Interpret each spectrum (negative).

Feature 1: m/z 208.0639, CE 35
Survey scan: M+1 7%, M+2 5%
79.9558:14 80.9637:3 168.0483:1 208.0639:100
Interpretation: Best ion formula, uncertain: C7H14NO4S-. Observed at 182 s.

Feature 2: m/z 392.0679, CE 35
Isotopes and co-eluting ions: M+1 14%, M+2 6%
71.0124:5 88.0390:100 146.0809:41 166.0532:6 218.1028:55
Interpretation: Unknown. Observed at 201 s.

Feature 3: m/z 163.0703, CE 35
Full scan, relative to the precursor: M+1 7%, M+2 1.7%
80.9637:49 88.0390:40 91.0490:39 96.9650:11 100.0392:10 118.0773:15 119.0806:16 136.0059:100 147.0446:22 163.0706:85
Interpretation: Neutral losses: CO2 to 119.0806, C2H5NO2 to 88.0390. Observed at 213 s.

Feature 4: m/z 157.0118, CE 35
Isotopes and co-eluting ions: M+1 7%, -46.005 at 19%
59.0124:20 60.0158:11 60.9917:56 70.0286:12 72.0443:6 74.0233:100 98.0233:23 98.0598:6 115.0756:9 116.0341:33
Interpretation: Best ion formula, uncertain: C4H6NaO5-. Another ion of the same compound would help confirm this. Much of the strong signal is not assigned to this ion. Observed at 270 s.

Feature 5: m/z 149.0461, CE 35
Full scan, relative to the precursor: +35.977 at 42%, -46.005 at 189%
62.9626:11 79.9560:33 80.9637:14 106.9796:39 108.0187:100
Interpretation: Best ion formula, uncertain: C5H9O5-. This scan alone may not settle the call. Much of the strong signal is not assigned to this ion. Observed at 320 s.

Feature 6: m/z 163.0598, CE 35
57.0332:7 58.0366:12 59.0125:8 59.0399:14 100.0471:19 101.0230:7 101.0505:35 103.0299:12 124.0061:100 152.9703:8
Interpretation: Best ion formula, uncertain: C6H11O5-. This spectrum alone may not be enough to confirm it. Much of the strong signal is not assigned to this ion. The spectrum may be mixed. Observed at 460 s.

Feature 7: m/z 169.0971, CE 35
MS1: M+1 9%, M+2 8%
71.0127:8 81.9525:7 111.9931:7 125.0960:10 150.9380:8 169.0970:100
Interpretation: Best ion formula, uncertain: C8H13N2O2-. This spectrum alone may not be enough to confirm it. Observed at 795 s.

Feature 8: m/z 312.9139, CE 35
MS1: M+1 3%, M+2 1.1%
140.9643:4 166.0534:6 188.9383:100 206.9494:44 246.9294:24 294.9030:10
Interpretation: Likely inorganic or metal-containing ion. (p = 0.80). Observed at 983 s.

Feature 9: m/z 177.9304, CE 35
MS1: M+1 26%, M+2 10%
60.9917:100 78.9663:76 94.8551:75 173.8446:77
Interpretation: Likely inorganic or metal-containing ion. (p = 0.65). Observed at 1038 s.

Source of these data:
Sample origin: Mus musculus
Instrument: Thermo Q Exactive Orbitrap
Sample: genotype: wild type dam; time: embryonic day 15; material: fetal brain; treatment: 13C-glucose infusion of dam for 3 hours; health: normal pregnancy (euglycemic); chromatography: HILIC; SeQuant ZIC-HILIC (150 x 2.1mm,5um)
Project: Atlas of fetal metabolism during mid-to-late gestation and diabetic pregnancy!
